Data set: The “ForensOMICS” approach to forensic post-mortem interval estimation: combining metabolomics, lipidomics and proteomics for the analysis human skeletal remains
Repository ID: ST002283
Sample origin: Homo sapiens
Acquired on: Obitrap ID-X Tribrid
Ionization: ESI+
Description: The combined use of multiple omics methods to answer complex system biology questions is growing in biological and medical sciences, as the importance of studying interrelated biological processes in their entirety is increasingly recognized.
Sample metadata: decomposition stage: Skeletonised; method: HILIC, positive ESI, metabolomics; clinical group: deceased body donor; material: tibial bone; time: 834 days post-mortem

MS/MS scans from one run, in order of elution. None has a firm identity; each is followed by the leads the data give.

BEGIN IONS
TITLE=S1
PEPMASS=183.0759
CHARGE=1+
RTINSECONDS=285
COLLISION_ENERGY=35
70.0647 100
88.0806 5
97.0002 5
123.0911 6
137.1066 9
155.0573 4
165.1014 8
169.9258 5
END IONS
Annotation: Likely formula C8H10N2O3 ([M+H]+, ion C8H11N2O3+).
Possible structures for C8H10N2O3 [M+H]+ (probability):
  2-[(2S)-pyrrolidin-2-yl]-1,3-oxazole-4-carboxylic acid, O=C(O)c1coc(C2CCCN2)n1 (0.25)
  not listed (0.75)
Fragment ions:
  70.0647 C4H8N+

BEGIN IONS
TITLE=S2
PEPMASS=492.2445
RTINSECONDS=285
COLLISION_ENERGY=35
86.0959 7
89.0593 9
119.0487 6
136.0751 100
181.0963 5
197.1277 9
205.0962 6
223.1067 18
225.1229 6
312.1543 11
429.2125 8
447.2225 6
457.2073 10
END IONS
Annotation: Likely formula C23H33N5O7 ([M+H]+, ion C23H34N5O7+). Likely class: Polypeptides.
Possible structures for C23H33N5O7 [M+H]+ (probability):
  CC(C)CC(NC(=O)C1CCC(=O)N1)C(=O)NC(CO)C(=O)NC(Cc1ccc(O)cc1)C(N)=O (in silico) (0.14)
  not listed (0.86)
Fragment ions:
  86.0959 C5H12N+
  89.0593 C4H9O2+
  119.0487 C8H7O+
  136.0751 C8H10NO+
  181.0963 C9H13N2O2+
  197.1277 C10H17N2O2+
  205.0962 C11H13N2O2+
  223.1067 C11H15N2O3+
  225.1229 C11H17N2O3+
  312.1543 C14H22N3O5+
  429.2125 C22H29N4O5+
  447.2225 C22H31N4O6+
  457.2073 C23H29N4O6+

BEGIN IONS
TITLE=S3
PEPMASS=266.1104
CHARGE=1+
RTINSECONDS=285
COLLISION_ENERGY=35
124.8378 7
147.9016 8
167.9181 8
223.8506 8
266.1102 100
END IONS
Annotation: The ion is C10H17N3NaO4+. This ion alone may not settle the call.

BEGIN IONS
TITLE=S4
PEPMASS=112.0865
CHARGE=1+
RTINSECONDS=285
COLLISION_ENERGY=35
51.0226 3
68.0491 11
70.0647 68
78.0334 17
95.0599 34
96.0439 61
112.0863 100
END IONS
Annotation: Likely formula C5H9N3 ([M+H]+, ion C5H10N3+).
Possible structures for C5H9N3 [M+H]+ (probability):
  2,5-dihydropyrrole-1-carboximidamide, N=C(N)N1CC=CC1 (0.29)
  5-imino-3,4-dihydro-2H-pyridin-6-amine, N=C1CCCN=C1N (0.06)
  not listed (0.65)
Fragment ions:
  51.0226 C4H3+
  68.0491 C4H6N+
  70.0647 C4H8N+
  95.0599 C5H7N2+
  112.0863 C5H10N3+ (precursor)

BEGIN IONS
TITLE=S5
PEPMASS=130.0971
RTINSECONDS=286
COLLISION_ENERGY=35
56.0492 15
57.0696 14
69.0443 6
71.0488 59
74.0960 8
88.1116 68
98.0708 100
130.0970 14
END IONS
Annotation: Likely formula C5H11N3O ([M+H]+, ion C5H12N3O+). The spectrum may be mixed.
Possible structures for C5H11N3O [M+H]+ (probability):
  5-(methoxymethyl)-4,5-dihydro-1H-imidazol-2-amine, COCC1CN=C(N)N1 (0.13)
  1-azido-4-methoxybutane, COCCCCN=[N+]=[N-] (0.07)
  not listed (0.80)
Fragment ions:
  56.0492 C3H6N+
  57.0696 C4H9+
  69.0443 C3H5N2+
  71.0488 C4H7O+
  74.0960 C4H12N+
  98.0708 C4H8N3+
  130.0970 C5H12N3O+ (precursor)

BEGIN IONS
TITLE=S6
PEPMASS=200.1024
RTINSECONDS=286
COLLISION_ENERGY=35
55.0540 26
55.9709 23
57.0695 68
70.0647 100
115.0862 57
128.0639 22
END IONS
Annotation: Best ion formula, uncertain: C8H14N3O3+. The spectrum may be mixed.
Possible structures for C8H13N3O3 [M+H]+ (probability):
  1-(2-formamidoacetyl)pyrrolidine-2-carboxamide, NC(=O)C1CCCN1C(=O)CNC=O (0.23)
  not listed (0.77)
Fragment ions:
  55.0540 C4H7+
  57.0695 C4H9+
  70.0647 C4H8N+
  115.0862 C5H11N2O+

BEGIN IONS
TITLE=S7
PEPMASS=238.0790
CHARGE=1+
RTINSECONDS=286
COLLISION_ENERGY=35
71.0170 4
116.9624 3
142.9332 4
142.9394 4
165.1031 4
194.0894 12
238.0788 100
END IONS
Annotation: Best ion formula, uncertain: C8H13N3NaO4+. This scan alone may not settle the call.

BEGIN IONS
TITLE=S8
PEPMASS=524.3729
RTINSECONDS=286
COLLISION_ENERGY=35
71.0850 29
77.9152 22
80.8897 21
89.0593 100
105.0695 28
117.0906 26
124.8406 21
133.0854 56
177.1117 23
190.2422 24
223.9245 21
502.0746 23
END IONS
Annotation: Formula: undetermined. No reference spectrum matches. The spectrum may be mixed.

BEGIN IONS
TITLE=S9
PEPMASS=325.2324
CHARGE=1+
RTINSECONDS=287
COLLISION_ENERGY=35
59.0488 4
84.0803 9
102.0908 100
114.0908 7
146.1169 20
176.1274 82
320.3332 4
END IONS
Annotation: Candidate ion formulas, none certain: C14H33N2O6+, score 0.37. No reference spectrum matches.

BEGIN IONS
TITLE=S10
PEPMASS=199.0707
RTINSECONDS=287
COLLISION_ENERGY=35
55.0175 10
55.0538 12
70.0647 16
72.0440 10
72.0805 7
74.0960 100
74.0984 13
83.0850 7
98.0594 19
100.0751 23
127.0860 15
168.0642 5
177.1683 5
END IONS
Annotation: The ion is C8H11N2O4+. This ion alone may not settle the call. The spectrum may be mixed.

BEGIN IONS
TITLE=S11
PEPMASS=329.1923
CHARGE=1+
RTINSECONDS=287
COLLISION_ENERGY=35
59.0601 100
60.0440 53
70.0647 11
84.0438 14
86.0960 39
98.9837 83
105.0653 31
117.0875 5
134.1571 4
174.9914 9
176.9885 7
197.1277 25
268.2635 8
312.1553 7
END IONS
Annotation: Formula: undetermined. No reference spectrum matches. The spectrum may be mixed.

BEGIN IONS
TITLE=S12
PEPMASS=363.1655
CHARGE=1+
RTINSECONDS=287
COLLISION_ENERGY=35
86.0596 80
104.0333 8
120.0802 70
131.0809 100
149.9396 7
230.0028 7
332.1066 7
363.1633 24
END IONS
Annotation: Likely formula C17H22N4O5 ([M+H]+, ion C17H23N4O5+).
Possible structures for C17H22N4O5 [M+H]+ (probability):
  NC(=O)C1CC(O)CN1C(=O)C(Cc1ccccc1)NC(=O)CNC=O (in silico) (0.14)
  not listed (0.86)
Fragment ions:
  86.0596 C4H8NO+
  104.0333 C3H6NO3+
  120.0802 C8H10N+
  131.0809 C5H11N2O2+
  363.1633 C17H23N4O5+ (precursor)

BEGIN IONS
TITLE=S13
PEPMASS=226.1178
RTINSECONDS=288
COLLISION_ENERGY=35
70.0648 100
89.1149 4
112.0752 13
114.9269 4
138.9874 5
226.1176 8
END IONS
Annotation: Best ion formula, uncertain: C10H16N3O3+.
Fragment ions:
  70.0648 C4H8N+
  112.0752 C6H10NO+
  226.1176 C10H16N3O3+ (precursor)

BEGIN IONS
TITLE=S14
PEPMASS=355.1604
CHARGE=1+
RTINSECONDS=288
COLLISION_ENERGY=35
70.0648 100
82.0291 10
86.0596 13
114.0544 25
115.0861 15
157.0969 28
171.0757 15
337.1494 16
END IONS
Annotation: Best ion formula, uncertain: C15H23N4O6+.
Fragment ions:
  70.0648 C4H8N+
  82.0291 C4H4NO+
  86.0596 C4H8NO+
  114.0544 C5H8NO2+
  115.0861 C5H11N2O+
  157.0969 C7H13N2O2+
  171.0757 C7H11N2O3+
  337.1494 C15H21N4O5+

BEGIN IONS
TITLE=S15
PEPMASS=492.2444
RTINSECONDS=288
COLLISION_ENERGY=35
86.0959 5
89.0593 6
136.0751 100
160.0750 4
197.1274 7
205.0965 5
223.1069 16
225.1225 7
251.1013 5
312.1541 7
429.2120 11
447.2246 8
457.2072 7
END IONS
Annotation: Likely formula C23H33N5O7 ([M+H]+, ion C23H34N5O7+).
Possible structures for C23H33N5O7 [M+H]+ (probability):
  CC(C)CC(NC(=O)C1CCC(=O)N1)C(=O)NC(CO)C(=O)NC(Cc1ccc(O)cc1)C(N)=O (in silico) (0.14)
  not listed (0.86)
Fragment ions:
  86.0959 C5H12N+
  89.0593 C4H9O2+
  136.0751 C8H10NO+
  160.0750 C10H10NO+
  197.1274 C10H17N2O2+
  205.0965 C11H13N2O2+
  223.1069 C11H15N2O3+
  225.1225 C11H17N2O3+
  251.1013 C12H15N2O4+
  312.1541 C14H22N3O5+
  429.2120 C22H29N4O5+
  457.2072 C23H29N4O6+

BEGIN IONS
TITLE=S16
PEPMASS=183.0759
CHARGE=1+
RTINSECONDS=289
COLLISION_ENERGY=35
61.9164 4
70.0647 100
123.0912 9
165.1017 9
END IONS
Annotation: Likely formula C8H10N2O3 ([M+H]+, ion C8H11N2O3+).
Possible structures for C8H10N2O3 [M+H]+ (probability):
  2-[(2S)-pyrrolidin-2-yl]-1,3-oxazole-4-carboxylic acid, O=C(O)c1coc(C2CCCN2)n1 (0.25)
  not listed (0.75)
Fragment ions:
  70.0647 C4H8N+

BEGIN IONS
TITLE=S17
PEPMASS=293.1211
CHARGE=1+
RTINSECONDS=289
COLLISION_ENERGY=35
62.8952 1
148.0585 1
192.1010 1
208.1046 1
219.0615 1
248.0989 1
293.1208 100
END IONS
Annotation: Best ion formula, uncertain: C11H18N4NaO4+. This scan alone may not settle the call.
Fragment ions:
  208.1046 C8H15N3NaO2+
  248.0989 C10H15N3NaO3+
  293.1208 C11H18N4NaO4+ (precursor)

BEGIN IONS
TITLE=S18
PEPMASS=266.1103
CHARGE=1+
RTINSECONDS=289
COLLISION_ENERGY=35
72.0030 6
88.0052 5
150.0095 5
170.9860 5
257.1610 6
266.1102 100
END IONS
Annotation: The ion is C10H17N3NaO4+. This ion alone may not settle the call.

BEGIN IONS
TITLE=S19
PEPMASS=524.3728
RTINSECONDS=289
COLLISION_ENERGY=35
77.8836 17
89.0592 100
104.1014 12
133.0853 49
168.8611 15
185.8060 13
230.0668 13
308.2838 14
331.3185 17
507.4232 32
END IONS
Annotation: Formula: undetermined. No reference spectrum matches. The spectrum may be mixed.

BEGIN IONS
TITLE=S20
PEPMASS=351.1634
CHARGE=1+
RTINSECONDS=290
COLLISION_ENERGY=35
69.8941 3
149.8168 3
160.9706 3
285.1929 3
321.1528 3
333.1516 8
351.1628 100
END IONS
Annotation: Best ion formula, uncertain: C14H24N4NaO5+. This ion alone may not settle the call.

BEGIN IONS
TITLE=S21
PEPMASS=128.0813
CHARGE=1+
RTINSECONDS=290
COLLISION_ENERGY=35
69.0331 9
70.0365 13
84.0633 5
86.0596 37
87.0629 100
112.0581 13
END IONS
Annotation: Best ion formula, uncertain: C5H10N3O+. Some main peaks are unassigned, so the spectrum may be mixed.

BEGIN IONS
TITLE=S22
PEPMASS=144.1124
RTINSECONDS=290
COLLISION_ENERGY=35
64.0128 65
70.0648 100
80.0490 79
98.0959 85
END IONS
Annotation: Best ion formula, uncertain: C6H14N3O+. This scan alone may not settle the call. The spectrum may be mixed.
Possible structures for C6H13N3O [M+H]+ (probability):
  3-amino-2-imino-N-propylpropanamide, CCCNC(=O)C(=N)CN (0.12)
  not listed (0.88)
Fragment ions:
  70.0648 C4H8N+
  80.0490 C5H6N+

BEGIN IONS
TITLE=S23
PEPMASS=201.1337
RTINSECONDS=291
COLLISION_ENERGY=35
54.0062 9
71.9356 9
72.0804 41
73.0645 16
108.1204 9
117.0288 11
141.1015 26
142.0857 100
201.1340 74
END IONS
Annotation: Likely formula C8H16N4O2 ([M+H]+, ion C8H17N4O2+).
Possible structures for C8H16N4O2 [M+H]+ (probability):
  CC(=O)C(=O)NCCCCNC(=N)N (in silico) (0.19)
  N=C(N)NCCCCNC(=O)C=CO (in silico) (0.03)
  not listed (0.78)
Fragment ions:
  72.0804 C4H10N+
  73.0645 C4H9O+
  141.1015 C7H13N2O+
  142.0857 C7H12NO2+
  201.1340 C8H17N4O2+ (precursor)

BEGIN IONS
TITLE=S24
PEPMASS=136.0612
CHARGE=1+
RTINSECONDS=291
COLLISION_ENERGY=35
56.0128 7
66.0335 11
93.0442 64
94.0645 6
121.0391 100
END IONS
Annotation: The ion is C5H6N5+.

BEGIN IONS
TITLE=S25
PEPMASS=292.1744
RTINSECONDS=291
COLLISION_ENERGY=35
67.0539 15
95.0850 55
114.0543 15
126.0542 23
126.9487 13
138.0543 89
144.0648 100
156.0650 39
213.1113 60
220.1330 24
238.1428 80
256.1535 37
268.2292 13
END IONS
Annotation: Likely formula C13H25NO6 ([M+H]+, ion C13H26NO6+).
Fragment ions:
  67.0539 C5H7+
  95.0850 C7H11+
  114.0543 C5H8NO2+
  126.0542 C6H8NO2+
  138.0543 C7H8NO2+
  144.0648 C6H10NO3+
  156.0650 C7H10NO3+
  213.1113 C11H17O4+
  220.1330 C13H18NO2+
  238.1428 C13H20NO3+
  256.1535 C13H22NO4+

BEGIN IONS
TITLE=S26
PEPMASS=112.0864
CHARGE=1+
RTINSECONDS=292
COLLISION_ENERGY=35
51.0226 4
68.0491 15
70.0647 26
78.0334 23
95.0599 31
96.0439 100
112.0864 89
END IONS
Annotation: The ion is C5H10N3+. Possibly formed in the source.

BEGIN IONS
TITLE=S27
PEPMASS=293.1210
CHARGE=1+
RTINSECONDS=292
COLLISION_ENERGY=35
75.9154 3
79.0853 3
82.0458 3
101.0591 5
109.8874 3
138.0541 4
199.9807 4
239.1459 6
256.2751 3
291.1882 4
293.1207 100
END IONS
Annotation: Best ion formula, uncertain: C11H18N4NaO4+. This scan alone may not settle the call.

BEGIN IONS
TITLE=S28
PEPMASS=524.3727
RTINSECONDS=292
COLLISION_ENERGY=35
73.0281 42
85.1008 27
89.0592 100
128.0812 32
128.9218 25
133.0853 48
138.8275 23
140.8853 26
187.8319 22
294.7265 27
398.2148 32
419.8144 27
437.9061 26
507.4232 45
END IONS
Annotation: Formula: undetermined. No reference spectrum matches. The spectrum may be mixed.

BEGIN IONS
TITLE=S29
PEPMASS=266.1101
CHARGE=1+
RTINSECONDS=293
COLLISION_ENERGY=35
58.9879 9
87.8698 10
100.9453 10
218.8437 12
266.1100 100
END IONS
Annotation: The ion is C10H17N3NaO4+. This ion alone may not settle the call.
